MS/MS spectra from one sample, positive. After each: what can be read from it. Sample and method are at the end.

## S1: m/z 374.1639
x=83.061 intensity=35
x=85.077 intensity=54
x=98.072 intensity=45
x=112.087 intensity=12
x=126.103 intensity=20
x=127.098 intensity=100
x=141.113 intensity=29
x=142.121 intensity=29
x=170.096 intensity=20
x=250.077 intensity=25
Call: Ion formula probably C18H24N5O2S+. RT = 18.5 min

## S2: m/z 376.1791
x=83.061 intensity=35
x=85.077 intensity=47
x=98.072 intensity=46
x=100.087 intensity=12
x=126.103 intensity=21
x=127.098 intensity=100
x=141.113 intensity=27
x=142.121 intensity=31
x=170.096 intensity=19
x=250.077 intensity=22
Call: By mass alone: 85.077 C4H9N2+. No formula scored well. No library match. RT = 18.5 min

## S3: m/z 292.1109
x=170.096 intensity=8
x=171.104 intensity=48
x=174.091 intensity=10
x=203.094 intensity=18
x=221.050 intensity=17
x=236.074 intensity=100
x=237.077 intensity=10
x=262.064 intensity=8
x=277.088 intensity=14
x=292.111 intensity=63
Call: Assigned ions: 262.064 C12H12N3O2S+, 236.074 C12H14NO2S+. Tentatively CC=NNS(=O)(=O)c1cccc2c(N(C)C)cccc12 (C14H17N3O2S, [M+H]+). Likely class: Naphthalenes. RT = 18.6 min.
Possible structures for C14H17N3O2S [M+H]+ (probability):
- CC=NNS(=O)(=O)c1cccc2c(N(C)C)cccc12, p=0.57
- something else, p=0.43

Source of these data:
Source given for the study: environmental samples
Method: carbonyl derivatization
Data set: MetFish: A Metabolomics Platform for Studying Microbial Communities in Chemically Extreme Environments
